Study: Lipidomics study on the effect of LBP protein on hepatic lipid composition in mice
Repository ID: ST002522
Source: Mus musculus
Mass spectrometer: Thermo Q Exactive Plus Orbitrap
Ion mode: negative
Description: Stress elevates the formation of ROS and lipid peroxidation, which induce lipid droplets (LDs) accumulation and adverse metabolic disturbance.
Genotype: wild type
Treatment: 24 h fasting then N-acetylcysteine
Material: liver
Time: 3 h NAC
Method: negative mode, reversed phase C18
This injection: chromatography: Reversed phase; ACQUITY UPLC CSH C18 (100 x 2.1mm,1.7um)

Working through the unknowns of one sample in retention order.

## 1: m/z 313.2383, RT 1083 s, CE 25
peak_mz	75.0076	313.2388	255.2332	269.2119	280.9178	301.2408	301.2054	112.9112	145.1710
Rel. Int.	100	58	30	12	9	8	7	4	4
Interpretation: Ion C18H33O4-, likely [M-H]- of C18H34O4; structure open.

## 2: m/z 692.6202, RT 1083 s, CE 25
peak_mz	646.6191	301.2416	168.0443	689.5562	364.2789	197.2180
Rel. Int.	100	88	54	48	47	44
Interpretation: Ion formula probably C43H82NO5-.

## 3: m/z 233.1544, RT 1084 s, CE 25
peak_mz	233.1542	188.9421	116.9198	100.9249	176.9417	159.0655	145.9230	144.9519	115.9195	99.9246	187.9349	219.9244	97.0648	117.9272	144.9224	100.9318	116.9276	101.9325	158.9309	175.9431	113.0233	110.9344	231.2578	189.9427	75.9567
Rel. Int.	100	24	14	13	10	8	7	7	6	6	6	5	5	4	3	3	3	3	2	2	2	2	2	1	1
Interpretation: Likely inorganic or metal-containing ion. (p = 0.80)

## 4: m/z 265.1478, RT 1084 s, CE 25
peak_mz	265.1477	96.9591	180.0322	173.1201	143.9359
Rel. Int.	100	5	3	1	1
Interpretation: Ion formula probably C12H25O4S-. (p = 0.52).
Chance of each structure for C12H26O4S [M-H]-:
- Dodecyl sulfate, CCCCCCCCCCCCOS(=O)(=O)O 0.30
- none of these 0.70
Fragment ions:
- 96.9591: HO4S- (C12H24 lost)
- 265.1477: C12H25O4S- (precursor)

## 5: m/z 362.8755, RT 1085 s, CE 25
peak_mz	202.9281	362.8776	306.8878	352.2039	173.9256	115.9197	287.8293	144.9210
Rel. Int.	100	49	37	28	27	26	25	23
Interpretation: Likely inorganic or metal-containing ion. (p = 0.80)

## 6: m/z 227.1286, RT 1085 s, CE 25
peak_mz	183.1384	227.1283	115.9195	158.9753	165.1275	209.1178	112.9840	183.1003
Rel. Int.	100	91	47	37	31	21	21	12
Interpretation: A weak lead: FA 12:2;O2, C12H20O4, [M-H]-. (p = 0.54) The spectrum may be mixed.
Fragment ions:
- 165.1275: C11H17O- (CH2O3 lost)
- 183.1384: C11H19O2- (CO2 lost)
- 209.1178: C12H17O3- (H2O lost)
- 227.1283: C12H19O4- (precursor)

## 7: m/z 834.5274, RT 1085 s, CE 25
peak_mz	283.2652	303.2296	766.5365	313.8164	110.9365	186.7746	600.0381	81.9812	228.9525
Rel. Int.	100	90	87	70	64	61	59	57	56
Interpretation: Composition C46H77NO10P-; not identified further. This scan alone may not settle the call. Some main peaks are unassigned, so the spectrum may be mixed.

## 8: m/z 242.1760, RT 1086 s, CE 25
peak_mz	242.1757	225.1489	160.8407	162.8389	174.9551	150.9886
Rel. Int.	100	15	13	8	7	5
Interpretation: Ion formula probably C13H24NO3-.
